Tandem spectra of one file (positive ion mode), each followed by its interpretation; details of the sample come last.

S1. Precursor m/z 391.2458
strong (>30%): 391.2451 [precursor]
medium (5-30%): 81.0713 93.0699 [C7H9+] 107.0850 [C8H11+] 109.1022 [C8H13+] 159.1166 [C12H15+] 351.1838
weak (<5%): 95.0860 [C7H11+] 97.0663 105.0705 [C8H9+] 109.0659 [C7H9O+] 116.0693 121.0994 132.0997 145.1013 [C11H13+] 149.1006 157.1008 [C12H13+] 277.2168 [C18H29O2+] 335.1940 349.1674 389.2237 389.2575
Assignment: Best ion formula, uncertain: C21H36NaO5+. RT = 6.4 min

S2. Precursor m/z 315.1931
strong (>30%): 79.0557 81.0704 [C6H9+] 91.0548 [C7H7+] 93.0705 [C7H9+] 95.0862 [C7H11+] 105.0697 [C8H9+] 107.0862 [C8H11+] 109.1015 [C8H13+] 119.0863 [C9H11+] 121.1012 [C9H13+] 131.0862 [C10H11+] 133.1004 135.1165 [C10H15+] 147.1175 [C11H15+] 149.1328 [C11H17+]
medium (5-30%): 67.0547 [C5H7+] 145.1008 [C11H13+] 159.1186 161.1310 173.1337 [C13H17+] 175.1488 [C13H19+] 277.2157
Assignment: C18H28NaO3+; most likely C18H28O3 as [M+Na]+. No structure assigned. RT = 6.4 min

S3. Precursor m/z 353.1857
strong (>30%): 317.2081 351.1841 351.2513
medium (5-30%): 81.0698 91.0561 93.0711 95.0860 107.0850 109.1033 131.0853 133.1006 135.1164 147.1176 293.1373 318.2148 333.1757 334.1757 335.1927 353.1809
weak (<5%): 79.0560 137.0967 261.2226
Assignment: Small ions: 147.1176 C11H15+, 95.0860 C7H11+, 81.0698 C6H9+. RT = 6.4 min

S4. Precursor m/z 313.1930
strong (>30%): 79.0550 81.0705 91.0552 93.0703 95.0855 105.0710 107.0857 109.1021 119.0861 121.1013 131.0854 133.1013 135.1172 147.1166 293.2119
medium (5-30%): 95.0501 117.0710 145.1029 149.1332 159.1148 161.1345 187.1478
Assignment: Small ions: 149.1332 C11H17+, 135.1172 C10H15+, 133.1013 C10H13+, 121.1013 C9H13+, 119.0861 C9H11+, 107.0857 C8H11+, 95.0855 C7H11+, 93.0703 C7H9+, 81.0705 C6H9+. Candidate ion formulas, none certain: C17H30O3P+, score 0.10. RT = 6.4 min

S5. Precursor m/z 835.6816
strong (>30%): 279.2323 [C18H31O2+] 835.6808 [precursor]
medium (5-30%): 81.0703 [C6H9+] 95.0858 [C7H11+] 109.1020 [C8H13+] 123.1171 [C9H15+] 137.1322 [C10H17+] 151.1478 [C11H19+] 173.1327 [C13H17+] 209.1539 [C13H21O2+] 223.1699 [C14H23O2+] 280.2350 375.3275 [C25H43O2+] 387.3248 389.3438 [C26H45O2+] 401.3414 [C27H45O2+] 447.3470 [C28H47O4+] 459.3470 [C29H47O4+] 461.3605 555.4407 [C36H59O4+] 557.4578 [C36H61O4+] 817.6727 [C54H89O5+]
Assignment: Best ion formula, uncertain: C54H91O6+. RT = 6.5 min

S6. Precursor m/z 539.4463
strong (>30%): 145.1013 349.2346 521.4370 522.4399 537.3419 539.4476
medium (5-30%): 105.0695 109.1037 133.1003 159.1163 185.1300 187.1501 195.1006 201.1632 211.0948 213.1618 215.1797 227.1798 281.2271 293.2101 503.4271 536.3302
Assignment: Best ion formula, uncertain: C36H59O3+. RT = 6.5 min

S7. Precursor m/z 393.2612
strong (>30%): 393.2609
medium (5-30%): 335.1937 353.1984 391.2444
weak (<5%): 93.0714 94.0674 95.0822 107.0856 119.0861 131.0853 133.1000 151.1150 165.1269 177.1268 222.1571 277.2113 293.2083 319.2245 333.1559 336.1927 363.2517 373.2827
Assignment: Mass differences fit CH2O to 363.2517. Small ions: 119.0861 C9H11+, 107.0856 C8H11+. RT = 6.5 min

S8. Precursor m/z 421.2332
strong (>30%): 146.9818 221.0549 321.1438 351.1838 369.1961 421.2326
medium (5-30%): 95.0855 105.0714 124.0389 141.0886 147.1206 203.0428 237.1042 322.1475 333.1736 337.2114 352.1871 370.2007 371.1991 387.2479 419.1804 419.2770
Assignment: Tentatively Tri(butoxyethyl)phosphate, CCCCOCCOP(=O)(OCCOCCCC)OCCOCCCC (C18H39O7P, [M+Na]+). RT = 6.7 min

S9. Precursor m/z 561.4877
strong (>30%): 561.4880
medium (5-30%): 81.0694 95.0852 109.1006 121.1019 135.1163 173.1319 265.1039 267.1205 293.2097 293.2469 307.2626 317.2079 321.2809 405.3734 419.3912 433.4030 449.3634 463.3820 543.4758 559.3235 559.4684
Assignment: Best ion formula, uncertain: C36H65O4+. RT = 6.8 min

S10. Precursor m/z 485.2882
strong (>30%): 313.2745 [C19H37O3+]
medium (5-30%): 125.0964 [C8H13O+] 155.0104 [C3H8O5P+] 310.2359 314.2784 483.3040 483.3442
weak (<5%): 81.0719 85.1037 93.0701 95.0857 [C7H11+] 98.9853 [H4O4P+] 109.1000 137.0977 173.0204 237.1114 293.2131 311.2445 353.2015
Assignment: Likely the lipid LPG 16:0 (C22H45O9P, [M+H]+). RT = 6.8 min

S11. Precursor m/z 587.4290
strong (>30%): 317.2097 [C18H30NaO3+]
medium (5-30%): 277.2166 [C18H29O2+] 293.2090 [C16H30NaO3+] 295.1167 [C13H20NaO6+] 295.1546 [C16H23O5+] 295.2267 [C18H31O3+] 318.2134
weak (<5%): 278.2200 293.1392 [C16H21O5+] 297.1275 319.2200 584.4247
Assignment: Best ion formula, uncertain: C34H60NaO6+. RT = 6.8 min

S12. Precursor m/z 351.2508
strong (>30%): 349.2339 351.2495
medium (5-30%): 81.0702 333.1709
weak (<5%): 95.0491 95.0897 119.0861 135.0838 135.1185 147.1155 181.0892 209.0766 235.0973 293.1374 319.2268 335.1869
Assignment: Small ions: 119.0861 C9H11+, 95.0491 C6H7O+, 81.0702 C6H9+. RT = 6.8 min

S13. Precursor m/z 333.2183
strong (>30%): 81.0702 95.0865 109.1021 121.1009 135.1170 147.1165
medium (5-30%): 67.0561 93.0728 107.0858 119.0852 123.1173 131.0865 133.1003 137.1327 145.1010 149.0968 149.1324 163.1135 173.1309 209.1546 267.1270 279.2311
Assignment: Small ions: 149.1324 C11H17+, 149.0968 C10H13O+, 137.1327 C10H17+, 135.1170 C10H15+, 123.1173 C9H15+, 107.0858 C8H11+, 81.0702 C6H9+. RT = 6.8 min

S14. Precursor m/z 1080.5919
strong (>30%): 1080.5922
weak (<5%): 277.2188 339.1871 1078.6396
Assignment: C56H83N9NaO9S+; most likely C56H83N9O9S as [M+Na]+. No structure assigned. Class: Carboxylic acids and derivatives. This ion alone may not settle the call. RT = 6.8 min

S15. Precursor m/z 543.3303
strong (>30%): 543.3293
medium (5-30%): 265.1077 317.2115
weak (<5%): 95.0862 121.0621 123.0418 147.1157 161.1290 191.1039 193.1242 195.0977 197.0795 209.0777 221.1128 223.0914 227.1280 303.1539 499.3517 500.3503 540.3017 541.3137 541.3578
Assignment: Small ions: 161.1290 C7H17N2O2+, 95.0862 C7H11+. RT = 6.9 min

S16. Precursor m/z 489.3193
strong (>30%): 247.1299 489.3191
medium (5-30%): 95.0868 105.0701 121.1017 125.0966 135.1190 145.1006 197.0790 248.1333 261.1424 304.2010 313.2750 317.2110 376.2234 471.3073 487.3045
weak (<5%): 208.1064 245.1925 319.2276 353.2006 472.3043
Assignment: Best ion formula, uncertain: C27H46NaO6+. RT = 6.9 min

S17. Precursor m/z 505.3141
strong (>30%): 211.0946 [C9H16NaO4+] 317.2093 [C18H30NaO3+] 505.3132 [precursor]
medium (5-30%): 209.0796 [C9H14NaO4+] 212.0970 318.2127 319.2255 [C18H32NaO3+] 503.3325
weak (<5%): 121.1015 123.0808 159.1155 195.0978 277.2149 320.2274 353.1973 [C19H29O6+] 405.2257 [C21H34NaO6+]
Assignment: Best ion formula, uncertain: C27H46NaO7+. RT = 7.0 min

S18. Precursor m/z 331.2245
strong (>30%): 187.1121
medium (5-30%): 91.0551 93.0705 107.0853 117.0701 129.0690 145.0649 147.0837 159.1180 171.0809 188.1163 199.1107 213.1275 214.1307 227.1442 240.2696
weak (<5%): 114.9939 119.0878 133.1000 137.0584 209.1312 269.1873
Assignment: Small ions: 117.0701 C9H9+, 93.0705 C7H9+. RT = 7.1 min

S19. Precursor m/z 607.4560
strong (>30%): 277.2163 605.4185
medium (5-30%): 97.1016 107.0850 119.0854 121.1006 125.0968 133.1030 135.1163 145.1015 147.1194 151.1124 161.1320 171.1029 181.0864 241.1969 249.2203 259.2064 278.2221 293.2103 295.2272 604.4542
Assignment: Small ions: 151.1124 C10H15O+, 145.1015 C11H13+, 125.0968 C8H13O+, 119.0854 C9H11+, 97.1016 C7H13+. RT = 7.2 min

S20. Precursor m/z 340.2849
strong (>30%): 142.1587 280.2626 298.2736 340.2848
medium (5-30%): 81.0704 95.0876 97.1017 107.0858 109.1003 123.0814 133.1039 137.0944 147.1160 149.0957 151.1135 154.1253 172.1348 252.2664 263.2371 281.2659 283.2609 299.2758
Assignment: Composition C20H38NO3+; not identified further. This scan alone may not settle the call. RT = 7.3 min

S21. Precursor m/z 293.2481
strong (>30%): 81.0704 [C6H9+] 93.0691 95.0863 [C7H11+]
medium (5-30%): 67.0558 79.0546 [C6H7+] 91.0562 95.0488 [C6H7O+] 107.0859 [C8H11+] 109.1006 [C8H13+] 119.0869 [C9H11+] 121.1021 [C9H13+] 131.0854 [C10H11+] 133.1013 [C10H13+] 135.1164 [C10H15+] 145.1017 [C11H13+] 147.1143 149.1343 151.1128 [C10H15O+] 159.1164 [C12H15+] 161.1338 [C12H17+] 163.1481 [C12H19+] 179.0673
Assignment: A weak lead: FA 18:3 methyl ester, C19H32O2, [M+H]+. RT = 7.4 min

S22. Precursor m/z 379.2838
strong (>30%): 107.0858 [C8H11+] 135.0806 [C9H11O+] 165.0908 [C10H13O2+] 177.1279 [C12H17O+] 347.2578
medium (5-30%): 93.0704 [C7H9+] 95.0862 [C7H11+] 119.0862 [C9H11+] 121.1030 123.0801 [C8H11O+] 139.0757 [C8H11O2+] 149.0966 [C10H13O+] 149.1325 [C11H17+] 179.1434 [C12H19O+] 181.1579 191.1420 209.1534 [C13H21O2+] 291.1951 305.2125 [C19H29O3+] 343.2182 348.2612 379.2821 [precursor]
Assignment: Composition C23H39O4+; not identified further. RT = 7.5 min

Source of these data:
Study organism: Rhinoceros
MS platform: maXis
Preparation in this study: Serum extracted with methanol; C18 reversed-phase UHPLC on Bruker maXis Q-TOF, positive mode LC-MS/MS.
Project: SD Zoo - Rhino serum - 2020
